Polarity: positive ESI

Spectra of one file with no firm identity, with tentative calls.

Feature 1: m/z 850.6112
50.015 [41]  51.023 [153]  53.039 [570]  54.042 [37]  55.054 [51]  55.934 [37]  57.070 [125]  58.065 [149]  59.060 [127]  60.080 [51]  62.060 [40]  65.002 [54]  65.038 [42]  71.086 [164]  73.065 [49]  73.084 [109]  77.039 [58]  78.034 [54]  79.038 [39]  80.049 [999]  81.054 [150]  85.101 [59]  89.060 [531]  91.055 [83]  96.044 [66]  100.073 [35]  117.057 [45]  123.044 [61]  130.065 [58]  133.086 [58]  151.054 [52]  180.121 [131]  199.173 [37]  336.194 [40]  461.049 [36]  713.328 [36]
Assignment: By mass alone: 133.086 C6H13O3+, 130.065 C9H8N+, 123.044 C7H7O2+, 96.044 C5H6NO+, 89.060 C4H9O2+, 85.101 C6H13+, 80.049 C5H6N+, 78.034 C5H4N+, 77.039 C6H5+, 71.086 C5H11+, 60.080 C3H10N+, 59.060 C2H7N2+, 58.065 C3H8N+, 57.070 C4H9+, 55.054 C4H7+, 53.039 C4H5+, 51.023 C4H3+. Formula: undetermined. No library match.

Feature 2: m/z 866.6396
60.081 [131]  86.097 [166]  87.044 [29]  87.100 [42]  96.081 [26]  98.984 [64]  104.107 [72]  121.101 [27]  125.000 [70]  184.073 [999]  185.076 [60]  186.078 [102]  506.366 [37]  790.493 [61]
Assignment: By mass alone: 104.107 C5H14NO+, 86.097 C5H12N+, 60.081 C3H10N+. Formula: undetermined. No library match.

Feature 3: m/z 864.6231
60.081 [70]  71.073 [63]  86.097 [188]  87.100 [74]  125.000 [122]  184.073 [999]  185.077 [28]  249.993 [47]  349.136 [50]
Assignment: By mass alone: 86.097 C5H12N+, 60.081 C3H10N+. Formula: undetermined. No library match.

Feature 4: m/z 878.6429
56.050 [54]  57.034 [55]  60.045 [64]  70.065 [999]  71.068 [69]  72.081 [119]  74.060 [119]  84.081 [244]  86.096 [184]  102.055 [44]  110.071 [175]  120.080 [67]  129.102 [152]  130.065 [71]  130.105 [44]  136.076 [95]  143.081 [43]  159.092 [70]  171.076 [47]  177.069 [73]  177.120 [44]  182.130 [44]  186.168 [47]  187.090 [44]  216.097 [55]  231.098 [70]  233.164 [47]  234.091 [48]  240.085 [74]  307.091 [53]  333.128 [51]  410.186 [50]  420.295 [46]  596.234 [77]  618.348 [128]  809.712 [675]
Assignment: By mass alone: 159.092 C10H11N2+, 136.076 C8H10NO+, 130.065 C9H8N+, 129.102 C6H13N2O+, 120.080 C8H10N+, 110.071 C5H8N3+, 86.096 C5H12N+, 84.081 C5H10N+, 74.060 C3H8NO+, 72.081 C4H10N+, 70.065 C4H8N+, 60.045 C2H6NO+, 56.050 C3H6N+. Formula: undetermined. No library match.

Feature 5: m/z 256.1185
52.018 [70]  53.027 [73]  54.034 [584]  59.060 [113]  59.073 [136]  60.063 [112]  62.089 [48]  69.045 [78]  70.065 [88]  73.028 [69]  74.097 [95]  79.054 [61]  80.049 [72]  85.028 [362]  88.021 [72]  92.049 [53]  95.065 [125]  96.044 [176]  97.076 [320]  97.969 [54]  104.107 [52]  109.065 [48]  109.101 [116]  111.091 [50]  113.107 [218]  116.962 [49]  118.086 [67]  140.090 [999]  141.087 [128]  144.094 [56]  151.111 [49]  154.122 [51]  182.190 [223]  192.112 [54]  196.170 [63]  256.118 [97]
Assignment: By mass alone: 118.086 C5H12NO2+, 113.107 C6H13N2+, 109.101 C8H13+, 104.107 C5H14NO+, 97.076 C5H9N2+, 92.049 C6H6N+, 85.028 C4H5O2+, 80.049 C5H6N+, 79.054 C6H7+, 74.097 C4H12N+, 73.028 C3H5O2+, 70.065 C4H8N+, 69.045 C3H5N2+, 59.060 C2H7N2+, 54.034 C3H4N+, 52.018 C3H2N+. Formula: undetermined. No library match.

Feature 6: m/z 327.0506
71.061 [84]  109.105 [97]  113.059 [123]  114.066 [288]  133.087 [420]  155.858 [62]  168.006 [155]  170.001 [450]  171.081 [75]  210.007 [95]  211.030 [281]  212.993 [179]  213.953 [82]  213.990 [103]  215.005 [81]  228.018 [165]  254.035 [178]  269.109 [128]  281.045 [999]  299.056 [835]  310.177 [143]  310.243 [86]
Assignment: Best ion formula, uncertain: C17H11O7+.

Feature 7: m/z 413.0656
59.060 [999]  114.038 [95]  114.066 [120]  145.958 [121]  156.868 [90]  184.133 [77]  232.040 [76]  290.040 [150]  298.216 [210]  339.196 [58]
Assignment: By mass alone: 114.066 C4H8N3O+, 59.060 C2H7N2+. Formula: undetermined. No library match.

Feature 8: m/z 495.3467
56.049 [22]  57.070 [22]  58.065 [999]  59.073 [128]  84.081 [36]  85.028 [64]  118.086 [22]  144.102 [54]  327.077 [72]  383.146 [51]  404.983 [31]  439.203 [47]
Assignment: By mass alone: 144.102 C7H14NO2+, 85.028 C4H5O2+, 58.065 C3H8N+. Formula: undetermined. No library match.

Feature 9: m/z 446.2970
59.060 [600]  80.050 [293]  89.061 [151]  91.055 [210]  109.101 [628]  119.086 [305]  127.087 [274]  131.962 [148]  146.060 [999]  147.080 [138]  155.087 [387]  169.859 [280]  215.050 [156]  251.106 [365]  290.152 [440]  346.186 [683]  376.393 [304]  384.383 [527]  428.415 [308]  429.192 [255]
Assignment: By mass alone: 127.087 C6H11N2O+, 119.086 C9H11+, 109.101 C8H13+, 91.055 C7H7+, 80.050 C5H6N+, 59.060 C2H7N2+. Formula: undetermined. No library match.

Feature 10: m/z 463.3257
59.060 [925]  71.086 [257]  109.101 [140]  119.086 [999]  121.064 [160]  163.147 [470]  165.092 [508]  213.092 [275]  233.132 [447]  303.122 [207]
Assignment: By mass alone: 119.086 C9H11+, 109.101 C8H13+, 71.086 C5H11+, 59.060 C2H7N2+. Formula: undetermined. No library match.

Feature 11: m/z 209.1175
52.037 [15]  55.018 [23](C3H3O+)  55.054 [12](C4H7+)  57.070 [59](C4H9+)  59.060 [18]  83.049 [45](C5H7O+)  93.070 [17](C7H9+)  105.070 [23](C8H9+)  109.029 [11](C6H5O2+)  111.045 [45](C6H7O2+)  117.071 [21](C9H9+)  119.086 [16](C9H11+)  121.101 [17](C9H13+)  125.060 [24](C7H9O2+)  131.049 [11](C9H7O+)  135.078 [19]  135.117 [24](C10H15+)  145.101 [33](C11H13+)  149.133 [11]  153.056 [46]  163.078 [21]  163.112 [51](C11H15O+)  165.104 [14]  166.079 [12]  167.086 [16]  173.096 [14](C12H13O+)  173.140 [14]  177.088 [12]  179.087 [14]  181.065 [12]  181.101 [39]  181.122 [69](C11H17O2+)  191.107 [32](C12H15O2+)  194.075 [11]  194.110 [17]  209.117 [999](C12H17O3+ precursor)
Assignment: C12H17O3+; most likely C12H16O3 as [M+H]+. No structure assigned.

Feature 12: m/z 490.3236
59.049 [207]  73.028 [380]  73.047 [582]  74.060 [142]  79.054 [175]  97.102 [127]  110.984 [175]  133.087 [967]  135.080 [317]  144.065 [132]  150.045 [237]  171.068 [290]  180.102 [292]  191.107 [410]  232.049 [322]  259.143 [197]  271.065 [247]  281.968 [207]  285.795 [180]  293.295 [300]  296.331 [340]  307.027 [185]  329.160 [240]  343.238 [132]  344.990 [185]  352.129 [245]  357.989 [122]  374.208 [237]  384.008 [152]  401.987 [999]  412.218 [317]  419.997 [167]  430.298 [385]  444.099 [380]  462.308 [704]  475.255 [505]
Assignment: By mass alone: 144.065 C6H10NO3+, 135.080 C9H11O+, 79.054 C6H7+, 74.060 C3H8NO+, 73.028 C3H5O2+, 59.049 C3H7O+. Formula: undetermined. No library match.

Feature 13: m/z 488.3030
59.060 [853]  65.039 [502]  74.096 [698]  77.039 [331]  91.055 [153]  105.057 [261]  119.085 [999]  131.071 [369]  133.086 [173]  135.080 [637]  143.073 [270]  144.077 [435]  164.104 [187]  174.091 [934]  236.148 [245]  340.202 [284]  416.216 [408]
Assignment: By mass alone: 135.080 C9H11O+, 133.086 C6H13O3+, 119.085 C9H11+, 77.039 C6H5+, 74.096 C4H12N+, 65.039 C5H5+, 59.060 C2H7N2+. Formula: undetermined. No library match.

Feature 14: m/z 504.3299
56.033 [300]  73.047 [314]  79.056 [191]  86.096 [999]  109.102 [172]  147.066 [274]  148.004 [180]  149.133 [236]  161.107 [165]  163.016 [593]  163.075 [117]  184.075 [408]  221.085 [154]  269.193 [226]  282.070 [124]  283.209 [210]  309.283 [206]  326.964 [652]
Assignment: By mass alone: 161.107 C10H13N2+, 149.133 C11H17+, 86.096 C5H12N+. Formula: undetermined. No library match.

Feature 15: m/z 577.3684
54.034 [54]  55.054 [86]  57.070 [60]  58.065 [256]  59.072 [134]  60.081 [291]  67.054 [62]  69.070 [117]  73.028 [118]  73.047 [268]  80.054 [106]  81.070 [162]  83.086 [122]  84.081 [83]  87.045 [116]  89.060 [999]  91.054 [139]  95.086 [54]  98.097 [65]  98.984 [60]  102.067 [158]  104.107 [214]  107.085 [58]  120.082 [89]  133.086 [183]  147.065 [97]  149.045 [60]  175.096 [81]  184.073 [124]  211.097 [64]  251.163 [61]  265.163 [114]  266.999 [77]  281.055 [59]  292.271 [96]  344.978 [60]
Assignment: By mass alone: 147.065 C6H11O4+, 133.086 C6H13O3+, 107.085 C8H11+, 104.107 C5H14NO+, 98.097 C6H12N+, 95.086 C7H11+, 91.054 C7H7+, 89.060 C4H9O2+, 87.045 C4H7O2+, 84.081 C5H10N+, 83.086 C6H11+, 81.070 C6H9+, 73.028 C3H5O2+, 69.070 C5H9+, 67.054 C5H7+, 60.081 C3H10N+, 58.065 C3H8N+, 57.070 C4H9+, 55.054 C4H7+, 54.034 C3H4N+. Formula: undetermined. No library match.
